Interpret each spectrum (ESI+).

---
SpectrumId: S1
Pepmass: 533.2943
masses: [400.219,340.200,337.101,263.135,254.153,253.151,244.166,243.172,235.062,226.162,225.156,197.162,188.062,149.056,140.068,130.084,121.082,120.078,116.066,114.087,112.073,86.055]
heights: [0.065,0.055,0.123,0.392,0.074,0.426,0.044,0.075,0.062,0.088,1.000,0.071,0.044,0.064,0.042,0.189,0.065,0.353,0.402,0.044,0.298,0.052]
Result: Ion C27H41N4O7+, likely [M+H]+ of C27H40N4O7; structure open. tR 3.7 min.
Peak assignments: 130.084 C6H12NO2+ | 197.162 C11H21N2O+ | 225.156 C12H21N2O2+ | 243.172 C17H23O+ | 244.166 C16H22NO+ | 253.151 C13H21N2O3+ | 263.135 C14H19N2O3+ | 337.101 C15H17N2O7+ | 400.219 C22H30N3O4+

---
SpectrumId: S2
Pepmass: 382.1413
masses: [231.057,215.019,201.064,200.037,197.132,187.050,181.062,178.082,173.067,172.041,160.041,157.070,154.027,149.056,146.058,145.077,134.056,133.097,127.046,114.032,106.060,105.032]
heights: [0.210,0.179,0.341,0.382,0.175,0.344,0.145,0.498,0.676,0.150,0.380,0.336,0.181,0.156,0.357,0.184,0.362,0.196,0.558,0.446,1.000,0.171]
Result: Ion formula probably C17H24N3O5S+. tR 3.4 min.
Peak assignments: 105.032 C7H5O+ | 133.097 C5H13N2O2+ | 145.077 C6H13N2S+ | 146.058 C9H8NO+ | 149.056 C7H7N3O+• | 160.041 C6H10NO2S+ | 172.041 C7H10NO2S+ | 200.037 C8H10NO3S+ | 201.064 C11H9N2O2+ | 231.057 C12H11N2OS+

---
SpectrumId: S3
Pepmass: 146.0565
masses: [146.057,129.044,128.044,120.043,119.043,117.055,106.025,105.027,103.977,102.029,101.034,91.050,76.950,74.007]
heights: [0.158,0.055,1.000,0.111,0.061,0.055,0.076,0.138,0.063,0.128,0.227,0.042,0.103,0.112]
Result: Neutral losses: H2O to 128.044, CH3NO to 101.034. tR 3.4 min.

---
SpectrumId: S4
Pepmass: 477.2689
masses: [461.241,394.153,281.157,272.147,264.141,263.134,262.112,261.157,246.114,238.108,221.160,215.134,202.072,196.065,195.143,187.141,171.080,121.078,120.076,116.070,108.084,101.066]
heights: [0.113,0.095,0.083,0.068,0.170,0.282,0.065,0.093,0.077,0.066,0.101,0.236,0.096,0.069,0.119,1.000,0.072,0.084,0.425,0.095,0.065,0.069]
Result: Ion formula probably C24H37N4O6+. tR 3.7 min.
Peak assignments: 116.070 C5H10NO2+ | 120.076 C3H10N3O2+ | 187.141 C9H19N2O2+ | 195.143 C6H19N4O3+ | 261.157 C15H21N2O2+ | 264.141 C11H22NO6+ | 272.147 C13H22NO5+ | 281.157 C13H21N4O3+

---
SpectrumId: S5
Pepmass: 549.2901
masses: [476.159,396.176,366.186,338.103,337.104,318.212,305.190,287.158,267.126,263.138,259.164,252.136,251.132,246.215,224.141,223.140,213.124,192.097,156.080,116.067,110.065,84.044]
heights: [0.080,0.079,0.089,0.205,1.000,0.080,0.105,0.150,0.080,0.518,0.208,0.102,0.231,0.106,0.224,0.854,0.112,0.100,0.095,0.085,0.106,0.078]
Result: Ion C27H41N4O8+, likely [M+H]+ of C27H40N4O8; structure open. This scan alone may not settle the call. tR 3.5 min.
Peak assignments: 84.044 C4H6NO+ | 213.124 C15H17O+ | 223.140 C12H19N2O2+ | 246.215 C12H28N3O2+ | 251.132 C8H19N4O5+ | 259.164 C12H23N2O4+ | 263.138 C17H17N3+• | 267.126 C8H19N4O6+ | 287.158 C13H23N2O5+ | 318.212 C18H28N3O2+ | 366.186 C19H28NO6+

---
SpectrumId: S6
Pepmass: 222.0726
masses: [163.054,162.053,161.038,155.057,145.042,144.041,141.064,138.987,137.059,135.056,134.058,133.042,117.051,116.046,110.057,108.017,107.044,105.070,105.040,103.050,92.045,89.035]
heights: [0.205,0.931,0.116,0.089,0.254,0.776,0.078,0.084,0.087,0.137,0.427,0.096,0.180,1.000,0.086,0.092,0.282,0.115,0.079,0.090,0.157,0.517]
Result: Ion formula probably C9H13NNaO4+. This scan alone may not settle the call. tR 3.5 min.
Peak assignments: 110.057 C4H9NNaO+ | 116.046 C6H7NNa+ | 134.058 C8H8NO+ loss of CH5NaO3 | 137.059 C8H9O2+ loss of CH4NNaO2 | 144.041 C7H7NNaO+ loss of C2H6O3 | 162.053 C9H8NO2+ loss of H5NaO2

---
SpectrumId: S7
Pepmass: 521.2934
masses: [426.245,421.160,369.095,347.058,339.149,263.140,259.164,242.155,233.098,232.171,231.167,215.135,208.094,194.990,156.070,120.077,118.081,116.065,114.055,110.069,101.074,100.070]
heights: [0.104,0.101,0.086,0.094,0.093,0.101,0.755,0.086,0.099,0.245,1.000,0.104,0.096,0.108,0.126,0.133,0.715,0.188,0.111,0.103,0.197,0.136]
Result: Ion C26H41N4O7+, likely [M+H]+ of C26H40N4O7; structure open. Likely class: Carboxylic acids and derivatives. This scan alone may not settle the call. tR 3.6 min.
Peak assignments: 208.094 C11H14NO3+ | 231.167 C11H23N2O3+ | 259.164 C12H23N2O4+ | 263.140 C19H19O+ | 339.149 C16H23N2O6+ | 426.245 C22H36NO7+ loss of C4H5N3

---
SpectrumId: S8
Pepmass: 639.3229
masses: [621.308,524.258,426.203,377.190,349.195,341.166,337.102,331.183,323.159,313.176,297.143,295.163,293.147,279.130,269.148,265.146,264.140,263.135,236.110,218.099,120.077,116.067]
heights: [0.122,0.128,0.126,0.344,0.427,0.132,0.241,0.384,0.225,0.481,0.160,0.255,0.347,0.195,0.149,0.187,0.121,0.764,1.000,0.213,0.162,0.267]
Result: Ion C30H47N4O11+, likely [M+H]+ of C30H46N4O11; structure open. Likely class: Carboxylic acids and derivatives. tR 3.6 min.
Candidates for C30H46N4O11 [M+H]+, with the chance of each: CC(C)CC(NC(=O)C(NCC(=O)C(O)C(O)C(O)CO)C(C)O)C(=O)NC(Cc1ccccc1)C(=O)N1CCCC1C(=O)O (in silico) 9% | CCC(C)C(NC(=O)C(NCC(=O)C(O)C(O)C(O)CO)C(C)O)C(=O)NC(Cc1ccccc1)C(=O)N1CCCC1C(=O)O (in silico) 9% | not listed 82%
Peak assignments: 218.099 C9H16NO5+ | 236.110 C9H18NO6+ | 263.135 C14H19N2O3+ | 265.146 C9H21N4O5+ | 269.148 C13H21N2O4+ | 279.130 C14H19N2O4+ | 293.147 C15H21N2O4+ | 295.163 C15H23N2O4+ | 297.143 C14H21N2O5+ | 313.176 C20H25O3+ | 331.183 C15H27N2O6+ | 337.102 C20H17O5+ | 341.166 C16H25N2O6+ | 426.203 C16H32N3O10+ | 621.308 C30H45N4O10+ loss of H2O

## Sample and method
Sample origin: Mus musculus
MS platform: maXis
Material: feces
Strain: C57BL/6NHsd
Data set: Letrozole Treated Mice Fecal Metabolome
